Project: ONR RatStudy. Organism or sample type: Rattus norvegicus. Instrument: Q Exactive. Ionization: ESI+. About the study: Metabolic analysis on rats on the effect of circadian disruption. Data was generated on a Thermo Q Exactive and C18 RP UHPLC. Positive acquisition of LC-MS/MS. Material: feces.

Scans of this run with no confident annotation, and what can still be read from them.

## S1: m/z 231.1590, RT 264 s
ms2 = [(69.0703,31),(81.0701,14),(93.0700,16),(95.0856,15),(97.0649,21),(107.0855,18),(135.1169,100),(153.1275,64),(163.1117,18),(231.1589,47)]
Tentatively 11-methoxy-11-oxoundecanoic acid, COC(=O)CCCCCCCCCC(=O)O or a related isomer (C12H22O4, [M+H]+). Confidence 0.51.
Peak formulas, by exact mass: 231.1589 C12H23O4+ (precursor); 163.1117 C11H15O+ (CH8O3 lost); 153.1275 C10H17O+ (C2H6O3 lost); 135.1169 C10H15+ (C2H8O4 lost); 107.0855 C8H11+; 97.0649 C6H9O+; 95.0856 C7H11+; 93.0700 C7H9+; 81.0701 C6H9+; 69.0703 C5H9+
Chance of each structure for C12H22O4 [M+H]+: 11-methoxy-11-oxoundecanoic acid, COC(=O)CCCCCCCCCC(=O)O: 0.22; Dodecanedioic acid, O=C(O)CCCCCCCCCCC(=O)O: 0.13; something else: 0.65

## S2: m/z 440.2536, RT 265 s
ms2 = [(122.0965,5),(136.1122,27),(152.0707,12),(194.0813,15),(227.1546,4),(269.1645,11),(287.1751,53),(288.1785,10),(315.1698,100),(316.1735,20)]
Ion formula probably C25H34N3O4+. This spectrum alone may not be enough to confirm it. Confidence 0.56.
Peak formulas, by exact mass: 315.1698 C18H23N2O3+; 287.1751 C17H23N2O2+; 269.1645 C17H21N2O+; 227.1546 C15H19N2+; 194.0813 C10H12NO3+; 152.0707 C8H10NO2+; 136.1122 C9H14N+; 122.0965 C8H12N+

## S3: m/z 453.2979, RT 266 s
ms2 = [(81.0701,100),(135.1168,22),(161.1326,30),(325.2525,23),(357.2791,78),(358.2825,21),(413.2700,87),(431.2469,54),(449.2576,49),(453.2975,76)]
Ion formula probably C27H42NaO4+. This ion alone may not settle the call. Confidence 0.85.
Peak formulas, by exact mass: 453.2975 C27H42NaO4+ (precursor); 161.1326 C12H17+; 135.1168 C10H15+; 81.0701 C6H9+

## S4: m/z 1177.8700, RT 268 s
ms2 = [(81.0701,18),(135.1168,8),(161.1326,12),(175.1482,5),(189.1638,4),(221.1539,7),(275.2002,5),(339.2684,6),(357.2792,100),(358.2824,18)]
By mass alone: 161.1326 C12H17+, 135.1168 C10H15+, 81.0701 C6H9+.

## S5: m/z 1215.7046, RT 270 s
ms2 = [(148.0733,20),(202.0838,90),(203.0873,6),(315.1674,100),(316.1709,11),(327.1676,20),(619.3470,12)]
Ion formula probably C66H96N8NaO12+. Confidence 0.88.
Peak formulas, by exact mass: 148.0733 C7H11NNaO+
Chance of each structure for C33H48N4O6 [2M+Na]+: Stercobilinogen, CCC1C(=O)NC(Cc2[nH]c(Cc3[nH]c(CC4NC(=O)C(C)C4CC)c(C)c3CCC(=O)O)c(CCC(=O)O)c2C)C1C: 0.30; something else: 0.70

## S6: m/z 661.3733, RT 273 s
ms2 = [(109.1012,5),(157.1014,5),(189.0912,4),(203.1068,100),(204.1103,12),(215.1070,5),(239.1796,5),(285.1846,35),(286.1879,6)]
Ion formula probably C40H53O8+. Confidence 0.59.
Peak formulas, by exact mass: 285.1846 C19H25O2+; 239.1796 C18H23+; 215.1070 C14H15O2+; 203.1068 C13H15O2+; 157.1014 C12H13+; 109.1012 C8H13+
Chance of each structure for C20H26O4 [2M+H]+: CC(C(=O)O)c1ccc2c(c1)CCC1C(C)(C(=O)O)CCCC21C: 0.26; something else: 0.74

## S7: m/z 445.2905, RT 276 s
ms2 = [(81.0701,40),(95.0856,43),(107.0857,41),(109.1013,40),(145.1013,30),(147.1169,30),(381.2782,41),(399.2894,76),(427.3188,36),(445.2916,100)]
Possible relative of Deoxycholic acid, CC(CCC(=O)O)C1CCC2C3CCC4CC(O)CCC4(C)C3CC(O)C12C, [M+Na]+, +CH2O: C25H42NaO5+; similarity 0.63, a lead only. By mass alone: 147.1169 C11H15+, 145.1013 C11H13+, 109.1013 C8H13+, 107.0857 C8H11+, 95.0856 C7H11+, 81.0701 C6H9+.

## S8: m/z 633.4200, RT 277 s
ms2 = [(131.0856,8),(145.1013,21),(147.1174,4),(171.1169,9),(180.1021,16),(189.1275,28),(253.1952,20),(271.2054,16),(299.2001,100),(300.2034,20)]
Ion formula probably C40H57O6+. This ion alone may not settle the call. Confidence 0.76.
Peak formulas, by exact mass: 299.2001 C20H27O2+; 271.2054 C19H27O+; 253.1952 C19H25+; 189.1275 C13H17O+; 171.1169 C13H15+; 147.1174 C11H15+; 145.1013 C11H13+; 131.0856 C10H11+

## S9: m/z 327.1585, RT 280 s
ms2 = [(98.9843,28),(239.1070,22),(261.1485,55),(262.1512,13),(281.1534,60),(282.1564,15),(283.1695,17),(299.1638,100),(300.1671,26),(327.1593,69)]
Ion formula probably C20H23O4+. Confidence 0.70.
Peak formulas, by exact mass: 327.1593 C20H23O4+ (precursor); 299.1638 C19H23O3+ (CO lost); 283.1695 C19H23O2+ (CO2 lost); 281.1534 C19H21O2+ (CH2O2 lost); 261.1485 C16H21O3+ (C4H2O lost); 239.1070 C16H15O2+ (C4H8O2 lost)

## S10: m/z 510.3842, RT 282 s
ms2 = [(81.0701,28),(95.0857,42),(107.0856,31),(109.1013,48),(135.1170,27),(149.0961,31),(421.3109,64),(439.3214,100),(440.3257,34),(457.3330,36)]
By mass alone: 135.1170 C10H15+, 109.1013 C8H13+, 107.0856 C8H11+, 95.0857 C7H11+, 81.0701 C6H9+.

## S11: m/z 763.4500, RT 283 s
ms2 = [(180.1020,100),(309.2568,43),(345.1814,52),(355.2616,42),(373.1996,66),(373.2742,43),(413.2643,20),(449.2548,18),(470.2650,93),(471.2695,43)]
Unassigned.

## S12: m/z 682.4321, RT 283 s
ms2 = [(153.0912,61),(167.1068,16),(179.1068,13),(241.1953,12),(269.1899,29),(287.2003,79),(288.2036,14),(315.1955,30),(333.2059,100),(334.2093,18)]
No annotation.

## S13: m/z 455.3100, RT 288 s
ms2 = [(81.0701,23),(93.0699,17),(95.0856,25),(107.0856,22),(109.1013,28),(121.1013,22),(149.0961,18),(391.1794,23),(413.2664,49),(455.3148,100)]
Ion formula probably C27H44NaO4+. This ion alone may not settle the call. Confidence 0.57.
Peak formulas, by exact mass: 455.3148 C27H44NaO4+ (precursor); 413.2664 C24H38NaO4+ (C3H6 lost); 149.0961 C10H13O+; 121.1013 C9H13+; 109.1013 C8H13+; 107.0856 C8H11+; 95.0856 C7H11+; 93.0699 C7H9+; 81.0701 C6H9+

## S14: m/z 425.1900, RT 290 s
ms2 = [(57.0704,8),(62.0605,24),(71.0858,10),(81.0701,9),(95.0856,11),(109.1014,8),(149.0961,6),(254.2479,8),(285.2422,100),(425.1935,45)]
By mass alone: 109.1014 C8H13+, 95.0856 C7H11+, 81.0701 C6H9+, 71.0858 C5H11+, 62.0605 C2H8NO+, 57.0704 C4H9+.

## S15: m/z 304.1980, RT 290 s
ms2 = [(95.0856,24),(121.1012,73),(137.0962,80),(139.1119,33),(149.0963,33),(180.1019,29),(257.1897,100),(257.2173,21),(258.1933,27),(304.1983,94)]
Ion formula probably C19H27O3+. What was isolated is the M+1 isotope of that ion. Confidence 0.55.
